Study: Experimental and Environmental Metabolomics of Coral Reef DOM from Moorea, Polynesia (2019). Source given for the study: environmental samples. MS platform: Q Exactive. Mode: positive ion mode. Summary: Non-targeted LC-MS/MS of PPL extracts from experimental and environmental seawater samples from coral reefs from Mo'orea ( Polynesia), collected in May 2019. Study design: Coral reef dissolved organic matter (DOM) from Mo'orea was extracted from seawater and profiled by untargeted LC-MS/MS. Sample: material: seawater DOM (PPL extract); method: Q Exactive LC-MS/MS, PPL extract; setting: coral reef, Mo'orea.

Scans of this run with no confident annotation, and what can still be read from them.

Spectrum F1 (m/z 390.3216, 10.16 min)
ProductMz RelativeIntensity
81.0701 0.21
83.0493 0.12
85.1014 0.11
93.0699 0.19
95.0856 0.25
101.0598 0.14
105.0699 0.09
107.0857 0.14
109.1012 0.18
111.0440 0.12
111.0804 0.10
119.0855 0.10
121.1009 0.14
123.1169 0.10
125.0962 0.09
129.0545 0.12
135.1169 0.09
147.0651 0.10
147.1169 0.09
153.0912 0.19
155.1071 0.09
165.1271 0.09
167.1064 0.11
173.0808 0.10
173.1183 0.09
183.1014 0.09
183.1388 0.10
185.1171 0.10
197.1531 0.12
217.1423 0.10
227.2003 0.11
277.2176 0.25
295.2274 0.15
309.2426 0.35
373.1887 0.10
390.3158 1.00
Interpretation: Low-mass fragments fit 173.0808 C8H13O4+, 165.1271 C11H17O+, 155.1071 C9H15O2+, 153.0912 C9H13O2+, 147.1169 C11H15+, 147.0651 C6H11O4+, 135.1169 C10H15+, 129.0545 C6H9O3+, 125.0962 C8H13O+, 123.1169 C9H15+, 121.1009 C9H13+, 119.0855 C9H11+, 111.0804 C7H11O+, 111.0440 C6H7O2+, 109.1012 C8H13+, 107.0857 C8H11+, 105.0699 C8H9+, 101.0598 C5H9O2+, 95.0856 C7H11+, 93.0699 C7H9+, 85.1014 C6H13+, 83.0493 C5H7O+, 81.0701 C6H9+.

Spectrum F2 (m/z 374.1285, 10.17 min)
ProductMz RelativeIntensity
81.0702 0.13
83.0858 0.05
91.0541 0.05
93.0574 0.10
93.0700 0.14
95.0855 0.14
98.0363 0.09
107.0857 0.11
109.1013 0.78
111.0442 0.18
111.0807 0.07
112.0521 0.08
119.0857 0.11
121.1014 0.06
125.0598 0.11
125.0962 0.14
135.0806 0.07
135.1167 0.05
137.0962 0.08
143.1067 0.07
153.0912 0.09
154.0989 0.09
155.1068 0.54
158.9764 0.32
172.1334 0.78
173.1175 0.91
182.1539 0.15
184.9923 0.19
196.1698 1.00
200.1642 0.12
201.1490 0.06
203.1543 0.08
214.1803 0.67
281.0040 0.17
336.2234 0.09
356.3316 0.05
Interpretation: Low-mass fragments fit 173.1175 C9H17O3+, 172.1334 C9H18NO2+, 155.1068 C9H15O2+, 153.0912 C9H13O2+, 143.1067 C8H15O2+, 137.0962 C9H13O+, 135.1167 C10H15+, 135.0806 C9H11O+, 125.0962 C8H13O+, 125.0598 C7H9O2+, 121.1014 C9H13+, 119.0857 C9H11+, 111.0807 C7H11O+, 111.0442 C6H7O2+, 109.1013 C8H13+, 107.0857 C8H11+, 95.0855 C7H11+, 93.0700 C7H9+, 91.0541 C7H7+, 83.0858 C6H11+, 81.0702 C6H9+. Formula candidates: C18H26Cl2NO3+, score 0.13.

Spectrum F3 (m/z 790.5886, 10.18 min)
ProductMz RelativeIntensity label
99.0805 0.06 C6H11O+
101.0961 0.04 C6H13O+
115.0754 0.19 C6H11O2+
117.0911 1.00 C6H13O2+
175.1330 0.40 C9H19O3+
233.1750 0.15 C12H25O4+
Interpretation: [M+NH4]+ of C39H80O14, probably CC(O)COC(C)COC(C)COC(C)COC(C)COC(C)COC(C)COC(C)COC(C)COC(C)COC(C)COC(C)COC(C)CO. Likely class: Organooxygen compounds. Estimated probability 0.76.
Possible structures for C39H80O14 [M+NH4]+ (probability): CC(O)COC(C)COC(C)COC(C)COC(C)COC(C)COC(C)COC(C)COC(C)COC(C)COC(C)COC(C)COC(C)CO (76%); other (24%)

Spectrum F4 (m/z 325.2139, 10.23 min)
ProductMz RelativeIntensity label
81.0701 0.22 C6H9+
82.9894 0.09 H4O3P+
83.0857 0.12 C6H11+
85.0649 0.23 C5H9O+
86.0683 0.08
93.0699 0.16 C7H9+
95.0491 0.08 C6H7O+
95.0856 0.24 C7H11+
107.0856 0.16 C8H11+
109.0649 0.11 C7H9O+
109.1011 0.27 C8H13+
119.0856 0.15 C9H11+
121.1012 0.14 C9H13+
123.0207 0.11 C3H8O3P+
123.0808 0.08 C8H11O+
123.1169 0.15 C9H15+
131.1067 1.00 C7H15O2+
133.1013 0.08 C10H13+
135.1171 0.10 C10H15+
137.0960 0.09 C9H13O+
137.1326 0.08 C10H17+
139.0759 0.07 C8H11O2+
145.1018 0.07 C11H13+
165.0913 0.07 C10H13O2+
181.1220 0.08
191.1068 0.10
209.1174 0.50
213.0889 0.68 C7H18O5P+
237.1115 0.53
269.1386 0.10
272.2097 0.11
275.2016 0.10
289.2167 0.10
290.2206 0.09
307.1687 0.10
307.2293 0.08
Interpretation: Best ion formula, uncertain: C15H34O5P+. This scan alone may not settle the call. Estimated probability 0.77.

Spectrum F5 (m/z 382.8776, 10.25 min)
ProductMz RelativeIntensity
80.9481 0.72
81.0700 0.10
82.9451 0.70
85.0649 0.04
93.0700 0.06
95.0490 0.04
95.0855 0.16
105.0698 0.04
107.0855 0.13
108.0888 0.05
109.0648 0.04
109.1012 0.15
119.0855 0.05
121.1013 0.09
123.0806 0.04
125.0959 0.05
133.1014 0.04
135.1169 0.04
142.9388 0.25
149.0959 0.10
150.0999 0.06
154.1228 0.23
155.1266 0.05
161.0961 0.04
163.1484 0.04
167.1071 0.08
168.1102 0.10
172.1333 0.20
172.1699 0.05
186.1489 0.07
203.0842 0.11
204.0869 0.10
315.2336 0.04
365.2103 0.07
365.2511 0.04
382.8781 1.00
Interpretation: Low-mass fragments fit 172.1699 C10H22NO+, 172.1333 C9H18NO2+, 167.1071 C10H15O2+, 163.1484 C12H19+, 154.1228 C9H16NO+, 149.0959 C10H13O+, 135.1169 C10H15+, 133.1014 C10H13+, 125.0959 C8H13O+, 123.0806 C8H11O+, 121.1013 C9H13+, 119.0855 C9H11+, 109.1012 C8H13+, 109.0648 C7H9O+, 107.0855 C8H11+, 105.0698 C8H9+, 95.0855 C7H11+, 95.0490 C6H7O+, 93.0700 C7H9+, 85.0649 C5H9O+, 81.0700 C6H9+.

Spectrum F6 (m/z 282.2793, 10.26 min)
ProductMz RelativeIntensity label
79.0550 0.06 C6H7+
81.0701 0.32 C6H9+
83.0857 0.45 C6H11+
85.1017 0.11 C6H13+
86.0605 0.09 C4H8NO+
91.0544 0.06 C7H7+
93.0700 0.16 C7H9+
95.0856 0.42 C7H11+
97.0646 0.17 C6H9O+
97.1012 0.56 C7H13+
100.0759 0.19 C5H10NO+
107.0855 0.22 C8H11+
108.0894 0.06
109.1013 0.29 C8H13+
111.0806 0.16 C7H11O+
111.1166 0.25 C8H15+
114.0913 0.21 C6H12NO+
121.1012 0.29 C9H13+
123.1167 0.16 C9H15+
125.0965 0.13 C8H13O+
125.1327 0.06 C9H17+
128.1075 0.14 C7H14NO+
135.1169 0.33 C10H15+
139.1122 0.12 C9H15O+
149.1326 0.25 C11H17+
151.1483 0.05 C11H19+
153.1275 0.06 C10H17O+
163.1488 0.10
177.1643 0.06
200.2021 0.06
247.1346 0.05
247.2421 0.36 C18H31+ loss of H2O + NH3
264.2015 0.09
265.2529 0.34 C18H33O+ loss of NH3
267.0366 0.06
282.2791 1.00 precursor
Interpretation: A weak lead: FA 18:1 amide, C18H35NO, [M+H]+. Estimated probability 0.63.

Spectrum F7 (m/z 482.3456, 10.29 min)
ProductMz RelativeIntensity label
81.0703 0.05 C6H9+
89.0600 0.11
95.0859 0.06 C7H11+
107.0857 0.05 C8H11+
133.0863 0.06
167.1071 0.04 C10H15O2+
194.1158 0.05 C9H17NNaO2+
223.0639 0.10
225.0433 0.06
418.2931 1.00
450.3196 1.00 C24H45NNaO5+ loss of CH4O
482.3452 0.61 precursor
Interpretation: Best ion formula, uncertain: C25H49NNaO6+. This ion alone may not settle the call. Estimated probability 0.77.

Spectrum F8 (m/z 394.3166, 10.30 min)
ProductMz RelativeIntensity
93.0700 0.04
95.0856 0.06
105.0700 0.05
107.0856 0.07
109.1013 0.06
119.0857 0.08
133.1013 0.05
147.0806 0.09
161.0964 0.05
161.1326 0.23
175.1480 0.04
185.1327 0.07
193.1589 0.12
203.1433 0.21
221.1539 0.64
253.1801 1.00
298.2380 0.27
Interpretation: Best ion formula, uncertain: C20H44NO6+. This ion alone may not settle the call. Some main peaks are unassigned, so the spectrum may be mixed.

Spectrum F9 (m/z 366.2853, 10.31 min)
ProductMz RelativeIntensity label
93.0700 0.04 C7H9+
95.0856 0.05 C7H11+
105.0700 0.05 C8H9+
107.0855 0.04 C8H11+
109.1013 0.07 C8H13+
119.0856 0.06 C9H11+
133.1013 0.05 C10H13+
139.0754 0.04 C8H11O2+
147.0806 0.10 C10H11O+
159.1170 0.04 C12H15+
161.0963 0.05 C11H13O+
161.1326 0.25 C12H17+
175.1482 0.05 C13H19+
185.1325 0.08 C14H17+
193.1589 0.12 C13H21O+
203.1433 0.23
221.1539 0.76
238.1804 0.20
253.1801 1.00 C15H25O3+
270.2067 0.08 C15H28NO3+ loss of C3H12O3
Interpretation: Best ion formula, uncertain: C18H40NO6+. This scan alone may not settle the call. Estimated probability 0.71.

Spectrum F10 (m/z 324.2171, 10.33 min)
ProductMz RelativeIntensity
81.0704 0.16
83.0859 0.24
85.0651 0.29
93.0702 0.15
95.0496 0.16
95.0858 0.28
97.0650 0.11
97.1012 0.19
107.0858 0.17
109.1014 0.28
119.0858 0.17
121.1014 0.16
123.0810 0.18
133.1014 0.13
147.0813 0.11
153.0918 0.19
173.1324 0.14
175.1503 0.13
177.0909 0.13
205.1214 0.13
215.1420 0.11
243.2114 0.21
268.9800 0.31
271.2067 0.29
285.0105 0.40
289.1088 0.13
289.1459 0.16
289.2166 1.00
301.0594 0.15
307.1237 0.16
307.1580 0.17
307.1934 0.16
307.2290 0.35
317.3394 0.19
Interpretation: Best ion formula, uncertain: C18H30NO4+.

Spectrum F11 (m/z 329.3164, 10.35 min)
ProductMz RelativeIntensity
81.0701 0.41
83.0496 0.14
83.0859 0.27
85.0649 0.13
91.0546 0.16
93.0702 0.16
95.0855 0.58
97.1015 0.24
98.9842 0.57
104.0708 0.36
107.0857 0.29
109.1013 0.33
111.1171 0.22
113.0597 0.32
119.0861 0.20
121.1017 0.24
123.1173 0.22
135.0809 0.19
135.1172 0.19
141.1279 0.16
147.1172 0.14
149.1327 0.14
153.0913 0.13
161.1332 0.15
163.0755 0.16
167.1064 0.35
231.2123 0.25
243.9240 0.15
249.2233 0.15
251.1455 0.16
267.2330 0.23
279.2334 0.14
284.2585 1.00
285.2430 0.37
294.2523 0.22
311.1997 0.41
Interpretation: Mass differences fit C2H7N to 284.2585. Low-mass fragments fit 141.1279 C9H17O+, 123.1173 C9H15+, 121.1017 C9H13+, 119.0861 C9H11+, 113.0597 C6H9O2+, 111.1171 C8H15+, 109.1013 C8H13+, 107.0857 C8H11+, 104.0708 C4H10NO2+, 97.1015 C7H13+, 95.0855 C7H11+, 93.0702 C7H9+, 91.0546 C7H7+, 85.0649 C5H9O+, 83.0859 C6H11+, 83.0496 C5H7O+, 81.0701 C6H9+. Possible markers: 91.0546 (benzyl or tropylium).

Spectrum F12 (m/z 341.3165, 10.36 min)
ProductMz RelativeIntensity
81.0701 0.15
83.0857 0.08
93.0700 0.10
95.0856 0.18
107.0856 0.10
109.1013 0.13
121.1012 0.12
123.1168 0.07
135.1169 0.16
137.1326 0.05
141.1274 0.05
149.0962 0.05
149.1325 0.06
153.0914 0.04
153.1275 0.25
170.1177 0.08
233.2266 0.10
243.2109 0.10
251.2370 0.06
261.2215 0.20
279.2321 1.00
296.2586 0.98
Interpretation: Mass differences fit C2H7N to 296.2586. Low-mass fragments fit 170.1177 C9H16NO2+, 153.1275 C10H17O+, 149.1325 C11H17+, 137.1326 C10H17+, 135.1169 C10H15+, 123.1168 C9H15+, 121.1012 C9H13+, 109.1013 C8H13+, 107.0856 C8H11+, 95.0856 C7H11+, 93.0700 C7H9+, 83.0857 C6H11+, 81.0701 C6H9+. Formula candidates: C20H41N2O2+, score 0.30.

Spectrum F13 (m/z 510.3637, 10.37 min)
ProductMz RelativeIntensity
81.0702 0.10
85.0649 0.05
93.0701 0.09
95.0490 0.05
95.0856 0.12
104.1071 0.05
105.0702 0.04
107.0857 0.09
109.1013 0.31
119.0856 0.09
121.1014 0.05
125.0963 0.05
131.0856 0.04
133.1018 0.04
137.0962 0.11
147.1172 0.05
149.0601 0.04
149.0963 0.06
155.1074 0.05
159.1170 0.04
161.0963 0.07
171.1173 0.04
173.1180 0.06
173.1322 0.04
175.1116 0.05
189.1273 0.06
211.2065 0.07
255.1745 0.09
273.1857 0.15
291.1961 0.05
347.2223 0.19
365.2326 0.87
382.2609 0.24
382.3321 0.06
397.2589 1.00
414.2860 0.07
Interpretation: Low-mass fragments fit 149.0963 C10H13O+, 147.1172 C11H15+, 137.0962 C9H13O+, 121.1014 C9H13+, 119.0856 C9H11+, 109.1013 C8H13+, 107.0857 C8H11+, 95.0856 C7H11+, 95.0490 C6H7O+, 93.0701 C7H9+, 81.0702 C6H9+. Formula candidates: C25H52NO9+, score 0.23.

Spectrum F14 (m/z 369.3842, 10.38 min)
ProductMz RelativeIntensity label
324.3263 1.00 C21H42NO+ loss of C2H7N
369.3839 0.61 precursor
Interpretation: Likely Stearamidopropyl dimethylamine, CCCCCCCCCCCCCCCCCC(=O)NCCCN(C)C or a close isomer (C23H48N2O, [M+H]+). Likely class: Fatty Acyls. Estimated probability 0.81.
Possible structures for C23H48N2O [M+H]+ (probability): Stearamidopropyl dimethylamine, CCCCCCCCCCCCCCCCCC(=O)NCCCN(C)C (81%); other (19%)

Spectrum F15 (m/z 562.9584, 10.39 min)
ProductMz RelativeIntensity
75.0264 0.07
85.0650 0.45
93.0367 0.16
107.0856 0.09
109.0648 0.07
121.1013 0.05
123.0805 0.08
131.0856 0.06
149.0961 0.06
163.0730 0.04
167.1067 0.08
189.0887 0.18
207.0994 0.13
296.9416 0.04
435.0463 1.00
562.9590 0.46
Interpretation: Low-mass fragments fit 167.1067 C10H15O2+, 149.0961 C10H13O+, 131.0856 C10H11+, 123.0805 C8H11O+, 109.0648 C7H9O+, 107.0856 C8H11+, 85.0650 C5H9O+.

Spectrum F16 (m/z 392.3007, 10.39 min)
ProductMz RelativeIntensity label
81.0701 0.09 C6H9+
83.0857 0.06 C6H11+
85.0650 0.10 C5H9O+
93.0701 0.05 C7H9+
95.0491 0.08 C6H7O+
95.0855 0.09 C7H11+
103.0757 0.04 C5H11O2+
105.0336 0.07 C7H5O+
107.0858 0.07 C8H11+
109.1013 0.12 C8H13+
112.0760 0.04
113.0598 0.15 C6H9O2+
121.1012 0.04 C9H13+
127.0754 0.25 C7H11O2+
135.0806 0.04 C9H11O+
145.0862 0.05 C7H13O3+
149.0233 0.19
150.0268 0.09
163.0754 0.18 C10H11O2+
163.1483 0.06 C12H19+
181.1586 0.11 C12H21O+
199.1329 1.00 C11H19O3+
199.1690 0.08 C12H23O2+
265.2171 0.04 C17H29O2+
275.1871 0.07
280.0205 0.07
293.2108 0.11 C18H29O3+ loss of C2H13NO3
311.2225 0.16 C18H31O4+ loss of C2H11NO2
325.2382 0.05 C19H33O4+ loss of CH9NO2
328.2475 0.06 C18H34NO4+ loss of C2H8O2
Interpretation: Best ion formula, uncertain: C20H42NO6+. Estimated probability 0.85.
